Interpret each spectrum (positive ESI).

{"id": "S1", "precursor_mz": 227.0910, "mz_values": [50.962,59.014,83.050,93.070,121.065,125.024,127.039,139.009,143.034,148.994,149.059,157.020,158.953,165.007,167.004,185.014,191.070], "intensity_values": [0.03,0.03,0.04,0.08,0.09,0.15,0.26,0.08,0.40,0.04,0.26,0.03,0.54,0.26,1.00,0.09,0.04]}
Likely formula C11H14O5 ([M+H]+, ion C11H15O5+). Much of the strong signal is not assigned to this ion.

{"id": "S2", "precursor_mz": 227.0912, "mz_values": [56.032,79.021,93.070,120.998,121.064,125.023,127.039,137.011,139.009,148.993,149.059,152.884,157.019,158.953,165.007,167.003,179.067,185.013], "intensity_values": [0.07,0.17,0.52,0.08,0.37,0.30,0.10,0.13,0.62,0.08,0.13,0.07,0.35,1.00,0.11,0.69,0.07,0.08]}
Ion formula C11H15O5+; adduct and structure open. Much of the strong signal is not assigned to this ion.

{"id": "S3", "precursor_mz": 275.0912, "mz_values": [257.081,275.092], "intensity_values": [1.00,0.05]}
Ion formula C15H15O5+; adduct and structure open. A better scan would help confirm this. Estimated probability 0.95.
Annotated peaks: 257.081: C15H13O4+; 275.092: C15H15O5+ (precursor)

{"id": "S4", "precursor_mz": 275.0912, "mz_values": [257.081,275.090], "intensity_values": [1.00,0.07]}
Ion formula C15H15O5+; adduct and structure open. A better scan would help confirm this. Estimated probability 0.96.
Annotated peaks: 257.081: C15H13O4+; 275.090: C15H15O5+ (precursor)

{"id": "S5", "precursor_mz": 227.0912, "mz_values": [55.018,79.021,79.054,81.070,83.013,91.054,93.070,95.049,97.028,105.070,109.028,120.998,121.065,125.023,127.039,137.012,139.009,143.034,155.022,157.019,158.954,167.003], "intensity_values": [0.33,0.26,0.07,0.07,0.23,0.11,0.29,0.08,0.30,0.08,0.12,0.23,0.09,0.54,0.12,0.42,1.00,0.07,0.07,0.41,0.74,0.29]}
Likely formula C11H14O5 ([M+H]+, ion C11H15O5+). Much of the strong signal is not assigned to this ion.

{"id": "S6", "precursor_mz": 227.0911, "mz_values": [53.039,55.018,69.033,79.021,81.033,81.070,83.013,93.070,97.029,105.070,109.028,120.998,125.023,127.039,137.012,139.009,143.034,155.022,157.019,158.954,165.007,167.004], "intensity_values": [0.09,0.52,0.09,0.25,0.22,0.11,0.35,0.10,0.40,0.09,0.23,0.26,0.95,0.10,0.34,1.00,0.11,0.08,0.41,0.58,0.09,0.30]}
Ion formula C11H15O5+; adduct and structure open. Much of the strong signal is not assigned to this ion.

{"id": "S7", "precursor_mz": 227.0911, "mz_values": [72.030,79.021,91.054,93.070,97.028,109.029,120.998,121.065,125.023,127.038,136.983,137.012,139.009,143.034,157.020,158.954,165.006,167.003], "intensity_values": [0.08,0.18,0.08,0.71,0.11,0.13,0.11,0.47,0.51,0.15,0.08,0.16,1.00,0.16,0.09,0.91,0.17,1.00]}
Likely formula C11H14O5 ([M+H]+, ion C11H15O5+). Much of the strong signal is not assigned to this ion.

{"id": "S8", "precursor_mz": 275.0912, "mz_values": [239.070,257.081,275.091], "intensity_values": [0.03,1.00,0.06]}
Ion formula probably C15H15O5+. Estimated probability 0.88.
Annotated peaks: 257.081: C15H13O4+; 275.091: C15H15O5+ (precursor)
Ranked candidates for C15H14O5 [M+H]+: leptosphaerin A, CC1CC(=O)c2c(coc2-c2c(O)cccc2O)C1O (7%); CC1(C)CC(O)C2=C(O1)C(=O)c1c(O)cccc1C2=O (4%); something else (89%)

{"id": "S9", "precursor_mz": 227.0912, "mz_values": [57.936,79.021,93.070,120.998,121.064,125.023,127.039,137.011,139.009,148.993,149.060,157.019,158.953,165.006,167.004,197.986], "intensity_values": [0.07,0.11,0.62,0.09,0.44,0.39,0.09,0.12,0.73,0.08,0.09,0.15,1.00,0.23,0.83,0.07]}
Ion formula C11H15O5+; adduct and structure open. Much of the strong signal is not assigned to this ion.

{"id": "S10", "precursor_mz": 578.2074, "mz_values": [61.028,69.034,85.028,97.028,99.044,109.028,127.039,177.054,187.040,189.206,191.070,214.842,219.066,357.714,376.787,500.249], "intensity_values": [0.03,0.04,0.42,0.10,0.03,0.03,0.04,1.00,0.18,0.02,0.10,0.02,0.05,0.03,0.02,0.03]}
Tentatively COc1c(CCC(=O)O)c(OC2OC(CO)C(O)C(O)C2OC2OC(CO)C(O)C(O)C2O)cc2occc12 or a related isomer (C24H32O15, [M+NH4]+). Estimated probability 0.52.
Annotated peaks: 85.028: C4H5O2+; 97.028: C5H5O2+; 177.054: C10H9O3+; 187.040: C11H7O3+; 191.070: C11H11O3+; 219.066: C12H11O4+

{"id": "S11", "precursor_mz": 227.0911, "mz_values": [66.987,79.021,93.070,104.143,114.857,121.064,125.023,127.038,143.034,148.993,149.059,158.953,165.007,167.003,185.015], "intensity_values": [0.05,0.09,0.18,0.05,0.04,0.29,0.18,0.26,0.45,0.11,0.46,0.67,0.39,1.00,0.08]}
Likely formula C11H14O5 ([M+H]+, ion C11H15O5+). Much of the strong signal is not assigned to this ion.

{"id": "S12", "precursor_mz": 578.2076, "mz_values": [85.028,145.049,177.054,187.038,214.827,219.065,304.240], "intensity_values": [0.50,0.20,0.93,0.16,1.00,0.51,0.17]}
Ion formula C24H36NO15+; adduct and structure open. Estimated probability 1.00.
Annotated peaks: 85.028: C4H5O2+; 145.049: C6H9O4+; 177.054: C10H9O3+; 187.038: C11H7O3+; 219.065: C12H11O4+; 304.240: C20H32O2+•

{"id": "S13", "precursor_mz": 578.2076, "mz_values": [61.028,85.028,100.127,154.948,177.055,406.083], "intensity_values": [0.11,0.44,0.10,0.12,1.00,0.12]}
Tentatively COc1c(CCC(=O)O)c(OC2OC(CO)C(O)C(O)C2OC2OC(CO)C(O)C(O)C2O)cc2occc12 or a related isomer (C24H32O15, [M+NH4]+). Estimated probability 0.52.
Annotated peaks: 61.028: C2H5O2+; 85.028: C4H5O2+; 177.055: C10H9O3+; 406.083: C11H20NO15+
Ranked candidates for C24H32O15 [M+NH4]+: COc1c(OC2OC(CO)C(O)C(O)C2OC2OC(CO)C(O)C(O)C2O)c(CCC(=O)O)cc2ccoc12 (10%); COc1c(OC2OC(COC3OC(CO)C(O)C(O)C3O)C(O)C(O)C2O)c(CCC(=O)O)cc2ccoc12 (in silico) (5%); COc1c(CCC(=O)O)c(OC2OC(CO)C(O)C(O)C2OC2OC(CO)C(O)C(O)C2O)cc2occc12 (5%); something else (80%)

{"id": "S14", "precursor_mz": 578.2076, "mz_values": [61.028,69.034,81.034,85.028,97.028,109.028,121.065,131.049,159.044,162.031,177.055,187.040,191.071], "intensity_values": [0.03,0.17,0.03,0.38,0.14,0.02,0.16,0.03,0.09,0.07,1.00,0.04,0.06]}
Tentatively COc1c(CCC(=O)O)c(OC2OC(CO)C(O)C(O)C2OC2OC(CO)C(O)C(O)C2O)cc2occc12 or a related isomer (C24H32O15, [M+NH4]+). Estimated probability 0.52.
Annotated peaks: 69.034: C4H5O+; 85.028: C4H5O2+; 97.028: C5H5O2+; 121.065: C8H9O+; 159.044: C10H7O2+; 177.055: C10H9O3+; 191.071: C11H11O3+
Ranked candidates for C24H32O15 [M+NH4]+: COc1c(OC2OC(CO)C(O)C(O)C2OC2OC(CO)C(O)C(O)C2O)c(CCC(=O)O)cc2ccoc12 (10%); COc1c(OC2OC(COC3OC(CO)C(O)C(O)C3O)C(O)C(O)C2O)c(CCC(=O)O)cc2ccoc12 (in silico) (5%); COc1c(CCC(=O)O)c(OC2OC(CO)C(O)C(O)C2OC2OC(CO)C(O)C(O)C2O)cc2occc12 (5%); something else (80%)

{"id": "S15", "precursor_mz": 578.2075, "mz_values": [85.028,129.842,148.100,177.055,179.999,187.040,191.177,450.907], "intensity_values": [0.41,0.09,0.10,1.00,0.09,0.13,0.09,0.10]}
Tentatively COc1c(CCC(=O)O)c(OC2OC(CO)C(O)C(O)C2OC2OC(CO)C(O)C(O)C2O)cc2occc12 or a related isomer (C24H32O15, [M+NH4]+). Estimated probability 0.52.
Annotated peaks: 85.028: C4H5O2+; 177.055: C10H9O3+

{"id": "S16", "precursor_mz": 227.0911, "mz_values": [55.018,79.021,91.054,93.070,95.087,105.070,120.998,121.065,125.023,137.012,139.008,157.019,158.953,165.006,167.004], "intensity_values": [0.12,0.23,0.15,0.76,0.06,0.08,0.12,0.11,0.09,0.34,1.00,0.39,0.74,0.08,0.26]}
Likely formula C11H14O5 ([M+H]+, ion C11H15O5+). Much of the strong signal is not assigned to this ion.

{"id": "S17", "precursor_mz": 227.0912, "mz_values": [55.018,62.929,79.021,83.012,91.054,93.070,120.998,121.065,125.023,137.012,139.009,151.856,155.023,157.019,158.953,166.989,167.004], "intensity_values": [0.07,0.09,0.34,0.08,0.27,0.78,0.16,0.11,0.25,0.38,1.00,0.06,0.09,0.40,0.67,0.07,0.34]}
Likely formula C11H14O5 ([M+H]+, ion C11H15O5+). Much of the strong signal is not assigned to this ion.

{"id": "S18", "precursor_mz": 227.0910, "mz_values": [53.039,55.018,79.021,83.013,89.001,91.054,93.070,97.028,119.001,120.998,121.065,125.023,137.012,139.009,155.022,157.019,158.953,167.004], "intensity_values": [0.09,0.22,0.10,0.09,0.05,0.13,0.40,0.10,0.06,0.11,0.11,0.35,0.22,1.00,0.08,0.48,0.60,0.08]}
Likely formula C11H14O5 ([M+H]+, ion C11H15O5+). Much of the strong signal is not assigned to this ion.

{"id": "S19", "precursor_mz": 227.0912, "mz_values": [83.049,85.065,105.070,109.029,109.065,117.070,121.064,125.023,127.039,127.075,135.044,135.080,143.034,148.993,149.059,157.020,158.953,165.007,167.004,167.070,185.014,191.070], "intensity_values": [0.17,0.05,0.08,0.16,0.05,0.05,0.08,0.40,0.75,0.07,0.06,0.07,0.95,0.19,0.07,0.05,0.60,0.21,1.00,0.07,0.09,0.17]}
Likely formula C11H14O5 ([M+H]+, ion C11H15O5+). Estimated probability 0.92.
Annotated peaks: 83.049: C5H7O+; 85.065: C5H9O+; 105.070: C8H9+; 109.029: C6H5O2+; 109.065: C7H9O+; 117.070: C9H9+; 121.064: C8H9O+; 125.023: C6H5O3+; 127.039: C6H7O3+; 127.075: C7H11O2+; 135.044: C8H7O2+; 135.080: C9H11O+; 143.034: C6H7O4+; 149.059: C9H9O2+; 167.070: C9H11O3+; 191.070: C11H11O3+
Ranked candidates for C11H14O5 [M+H]+: Massarilactone B, CC=CC1OC2=C(C(=O)OC2C)C(O)C1O (17%); CC1(C)CC(=O)C2=C(O1)C1OC1C(O)C2O (3%); something else (80%)

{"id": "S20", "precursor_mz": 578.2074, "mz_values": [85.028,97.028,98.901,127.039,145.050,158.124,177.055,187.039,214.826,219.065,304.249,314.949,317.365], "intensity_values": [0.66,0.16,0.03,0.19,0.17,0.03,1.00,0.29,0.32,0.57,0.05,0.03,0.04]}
Tentatively COc1c(CCC(=O)O)c(OC2OC(CO)C(O)C(O)C2OC2OC(CO)C(O)C(O)C2O)cc2occc12 or a related isomer (C24H32O15, [M+NH4]+). Estimated probability 0.52.
Annotated peaks: 85.028: C4H5O2+; 97.028: C5H5O2+; 127.039: C6H7O3+; 145.050: C6H9O4+; 177.055: C10H9O3+; 187.039: C11H7O3+; 219.065: C12H11O4+

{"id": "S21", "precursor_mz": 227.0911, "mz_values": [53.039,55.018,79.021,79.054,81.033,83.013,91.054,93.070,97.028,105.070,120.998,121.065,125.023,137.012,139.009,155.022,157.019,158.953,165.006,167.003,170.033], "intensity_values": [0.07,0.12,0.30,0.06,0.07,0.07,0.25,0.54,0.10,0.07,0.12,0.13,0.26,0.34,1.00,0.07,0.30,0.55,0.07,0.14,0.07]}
Likely formula C11H14O5 ([M+H]+, ion C11H15O5+). Much of the strong signal is not assigned to this ion.

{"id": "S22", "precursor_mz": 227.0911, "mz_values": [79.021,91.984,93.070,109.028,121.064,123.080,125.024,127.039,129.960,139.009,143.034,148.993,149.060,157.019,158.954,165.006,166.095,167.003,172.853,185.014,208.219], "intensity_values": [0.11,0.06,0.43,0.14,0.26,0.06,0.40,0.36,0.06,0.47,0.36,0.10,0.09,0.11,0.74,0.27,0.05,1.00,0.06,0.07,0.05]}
Likely formula C11H14O5 ([M+H]+, ion C11H15O5+). Much of the strong signal is not assigned to this ion.
